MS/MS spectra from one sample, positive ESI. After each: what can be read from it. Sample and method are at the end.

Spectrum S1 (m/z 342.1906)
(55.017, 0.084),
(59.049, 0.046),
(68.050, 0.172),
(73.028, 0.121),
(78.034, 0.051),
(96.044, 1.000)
Candidate ion formulas, none certain: C17H28NO6+ (score 0.75, explains 84%). Assuming C17H28NO6+: assigned ions: 73.028 C3H5O2+, 59.049 C3H7O+, 55.017 C3H3O+. tR 1.0 min.

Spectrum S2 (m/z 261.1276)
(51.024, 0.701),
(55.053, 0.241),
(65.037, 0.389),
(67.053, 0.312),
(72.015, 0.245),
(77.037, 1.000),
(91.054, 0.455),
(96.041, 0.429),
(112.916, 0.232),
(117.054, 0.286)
Small ions: 117.054 C5H9O3+, 55.053 C4H7+, 51.024 C4H3+. tR 0.4 min.

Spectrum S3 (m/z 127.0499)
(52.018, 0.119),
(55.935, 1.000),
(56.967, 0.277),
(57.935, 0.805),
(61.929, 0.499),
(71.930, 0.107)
Ion formula C5H7N2O2+; adduct and structure open. A better scan would help confirm this. Some main peaks are unassigned, so the spectrum may be mixed. tR 0.5 min.

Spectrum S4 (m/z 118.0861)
(52.019, 0.232) [C3H2N+ loss of C2H10O2],
(53.940, 0.150),
(55.932, 0.087),
(57.059, 0.107),
(58.065, 1.000) [C3H8N+ loss of C2H4O2],
(62.015, 0.046),
(71.951, 0.124),
(79.042, 0.052)
Ion formula probably C5H12NO2+. tR 0.5 min.

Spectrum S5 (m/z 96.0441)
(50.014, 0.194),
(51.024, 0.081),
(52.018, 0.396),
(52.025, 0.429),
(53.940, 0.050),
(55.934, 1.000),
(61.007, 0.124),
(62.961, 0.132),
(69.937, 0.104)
Ion formula probably C5H6NO+. Some main peaks are unassigned, so the spectrum may be mixed. tR 0.4 min.

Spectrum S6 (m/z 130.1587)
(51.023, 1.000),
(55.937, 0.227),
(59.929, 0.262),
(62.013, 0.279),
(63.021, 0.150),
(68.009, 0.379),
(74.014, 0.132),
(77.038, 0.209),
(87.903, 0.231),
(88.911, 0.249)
Ion formula probably C8H20N+. Some main peaks are unassigned, so the spectrum may be mixed. tR 0.7 min.

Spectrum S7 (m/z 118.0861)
(53.940, 0.108),
(58.064, 1.000) [C3H8N+ loss of C2H4O2],
(59.067, 0.134),
(107.738, 0.113)
Ion formula C5H12NO2+; adduct and structure open. tR 0.7 min.

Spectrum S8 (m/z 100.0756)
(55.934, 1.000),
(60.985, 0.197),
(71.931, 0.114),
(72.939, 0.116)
Ion formula probably C5H10NO+. Some main peaks are unassigned, so the spectrum may be mixed. tR 0.5 min.

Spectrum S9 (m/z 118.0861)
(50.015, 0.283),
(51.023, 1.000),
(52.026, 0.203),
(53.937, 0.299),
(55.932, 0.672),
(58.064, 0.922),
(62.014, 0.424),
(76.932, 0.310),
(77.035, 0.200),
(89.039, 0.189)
Ion formula C5H12NO2+; adduct and structure open. A better scan would help confirm this. tR 1.0 min.

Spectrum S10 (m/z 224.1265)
(51.023, 0.473) [C4H3+],
(53.037, 0.155) [C4H5+],
(56.963, 0.149),
(63.022, 0.118) [C5H3+],
(65.037, 0.434) [C5H5+],
(72.941, 0.075),
(77.038, 1.000) [C6H5+],
(91.055, 0.449) [C7H7+],
(92.058, 0.235),
(108.086, 0.118)
Ion formula C12H18NO3+; adduct and structure open. A better scan would help confirm this. tR 0.7 min.

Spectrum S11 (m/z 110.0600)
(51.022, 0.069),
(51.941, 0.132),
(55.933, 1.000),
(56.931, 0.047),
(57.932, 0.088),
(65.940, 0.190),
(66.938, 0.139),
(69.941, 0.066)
Ion formula probably C6H8NO+. Some main peaks are unassigned, so the spectrum may be mixed. tR 0.5 min.

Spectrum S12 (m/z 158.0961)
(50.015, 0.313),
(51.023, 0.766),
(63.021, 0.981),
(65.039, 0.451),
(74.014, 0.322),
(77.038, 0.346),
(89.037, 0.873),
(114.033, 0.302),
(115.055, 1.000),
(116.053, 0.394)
Candidate ion formulas, none certain: C11H12N+ (score 0.91, explains 76%). The first would be C11H11N as [M+H]+. Assuming C11H12N+: peaks explained: 115.055 C9H7+, 89.037 C7H5+, 77.038 C6H5+, 65.039 C5H5+, 63.021 C5H3+, 51.023 C4H3+. tR 0.9 min.

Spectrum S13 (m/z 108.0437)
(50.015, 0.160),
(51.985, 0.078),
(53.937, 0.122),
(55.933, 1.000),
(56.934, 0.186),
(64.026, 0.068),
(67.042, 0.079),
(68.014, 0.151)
Ion formula C6H6NO+; adduct and structure open. A better scan would help confirm this. Some main peaks are unassigned, so the spectrum may be mixed. tR 0.3 min.

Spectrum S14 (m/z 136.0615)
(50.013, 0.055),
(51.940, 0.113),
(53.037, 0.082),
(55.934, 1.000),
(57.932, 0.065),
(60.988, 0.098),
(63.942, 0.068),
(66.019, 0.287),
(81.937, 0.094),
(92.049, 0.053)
Ion formula probably C5H6N5+. Some main peaks are unassigned, so the spectrum may be mixed. tR 0.5 min.

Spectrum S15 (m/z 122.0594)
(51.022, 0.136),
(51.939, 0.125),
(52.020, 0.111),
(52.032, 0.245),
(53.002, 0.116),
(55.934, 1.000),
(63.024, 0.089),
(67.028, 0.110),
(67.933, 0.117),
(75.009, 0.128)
Ion formula probably C7H8NO+. A better scan would help confirm this. Some main peaks are unassigned, so the spectrum may be mixed. tR 0.5 min.

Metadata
Source: Antarctic bacteria
Mass spectrometer: Agilent QTOF
Study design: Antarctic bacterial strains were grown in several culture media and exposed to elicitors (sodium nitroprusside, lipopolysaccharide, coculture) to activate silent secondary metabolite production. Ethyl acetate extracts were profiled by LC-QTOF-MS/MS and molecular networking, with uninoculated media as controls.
Medium: ISP4
Treatment: lipopolysaccharide (LPS)
Data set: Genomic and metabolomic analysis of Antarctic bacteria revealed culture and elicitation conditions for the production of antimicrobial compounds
